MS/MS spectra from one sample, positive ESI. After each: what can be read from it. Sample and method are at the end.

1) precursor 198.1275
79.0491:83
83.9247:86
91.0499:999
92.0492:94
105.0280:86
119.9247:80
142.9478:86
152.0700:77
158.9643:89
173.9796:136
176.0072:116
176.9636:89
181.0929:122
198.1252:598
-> Composition C14H16N+; not identified further. This scan alone may not settle the call. Much of the strong signal is not assigned to this ion. tR 7.5 min.

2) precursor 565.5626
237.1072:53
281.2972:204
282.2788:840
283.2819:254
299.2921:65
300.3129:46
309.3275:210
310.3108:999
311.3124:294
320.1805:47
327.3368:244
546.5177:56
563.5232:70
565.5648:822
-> Tentatively N-[2-(hexadecanoylamino)ethyl]octadecanamide, CCCCCCCCCCCCCCCCCC(=O)NCCNC(=O)CCCCCCCCCCCCCCC or a related isomer (C36H72N2O2, [M+H]+). This scan alone may not settle the call. tR 7.3 min.
Chance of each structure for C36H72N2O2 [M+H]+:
- N-[2-(hexadecanoylamino)ethyl]octadecanamide, CCCCCCCCCCCCCCCCCC(=O)NCCNC(=O)CCCCCCCCCCCCCCC 0.69
- not listed 0.31

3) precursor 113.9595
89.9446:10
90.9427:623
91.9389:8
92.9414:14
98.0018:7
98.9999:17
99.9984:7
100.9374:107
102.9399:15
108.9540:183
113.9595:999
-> Likely inorganic or metal-containing ion. tR 7.5 min.

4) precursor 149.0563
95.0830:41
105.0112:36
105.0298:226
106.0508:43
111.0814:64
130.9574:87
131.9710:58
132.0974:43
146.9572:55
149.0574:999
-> Mass differences fit HNCO to 106.0508. tR 7.6 min.

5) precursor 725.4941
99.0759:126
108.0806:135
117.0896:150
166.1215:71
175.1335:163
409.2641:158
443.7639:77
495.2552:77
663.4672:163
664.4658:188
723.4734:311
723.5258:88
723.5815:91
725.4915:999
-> By mass alone: 108.0806 C7H10N+. tR 7.2 min.

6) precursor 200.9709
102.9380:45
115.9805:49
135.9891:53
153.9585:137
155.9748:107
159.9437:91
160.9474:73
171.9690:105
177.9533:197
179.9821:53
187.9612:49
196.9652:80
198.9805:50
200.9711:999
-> Likely inorganic or metal-containing ion. This scan alone may not settle the call. tR 7.5 min.

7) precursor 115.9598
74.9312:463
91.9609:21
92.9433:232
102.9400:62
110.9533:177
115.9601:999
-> Likely inorganic or metal-containing ion. tR 7.5 min.

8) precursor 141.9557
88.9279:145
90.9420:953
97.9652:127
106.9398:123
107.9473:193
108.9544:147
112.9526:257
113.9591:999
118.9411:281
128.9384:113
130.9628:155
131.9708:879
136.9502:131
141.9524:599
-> Likely inorganic or metal-containing ion. tR 7.6 min.

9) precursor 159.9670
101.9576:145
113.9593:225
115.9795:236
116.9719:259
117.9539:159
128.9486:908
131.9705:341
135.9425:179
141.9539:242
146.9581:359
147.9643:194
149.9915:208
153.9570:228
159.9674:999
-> Likely inorganic or metal-containing ion. This scan alone may not settle the call. tR 7.6 min.

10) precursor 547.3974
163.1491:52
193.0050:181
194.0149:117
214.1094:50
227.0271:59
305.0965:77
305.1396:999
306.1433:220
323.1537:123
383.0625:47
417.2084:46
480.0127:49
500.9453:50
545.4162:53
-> Tentatively Tris(2-ethylhexyl)trimellitate, CCCCC(CC)COC(=O)c1ccc(C(=O)OCC(CC)CCCC)c(C(=O)OCC(CC)CCCC)c1 or a related isomer (C33H54O6, [M+H]+). Likely class: Benzene and substituted derivatives. tR 7.2 min.
Chance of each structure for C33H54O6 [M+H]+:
- Tris(2-ethylhexyl)trimellitate, CCCCC(CC)COC(=O)c1ccc(C(=O)OCC(CC)CCCC)c(C(=O)OCC(CC)CCCC)c1 0.43
- trioctyl benzene-1,2,4-tricarboxylate, CCCCCCCCOC(=O)c1ccc(C(=O)OCCCCCCCC)c(C(=O)OCCCCCCCC)c1 0.11
- not listed 0.46

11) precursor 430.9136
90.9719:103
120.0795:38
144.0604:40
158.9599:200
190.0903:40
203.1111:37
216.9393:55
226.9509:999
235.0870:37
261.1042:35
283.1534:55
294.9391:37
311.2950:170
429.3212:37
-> Likely inorganic or metal-containing ion. tR 7.5 min.

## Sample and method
Organism or sample type: Homo sapiens
Acquired on: maXis
Material: skin
Clinical group: healthy
Data set: DrugMetabolism
Keywords: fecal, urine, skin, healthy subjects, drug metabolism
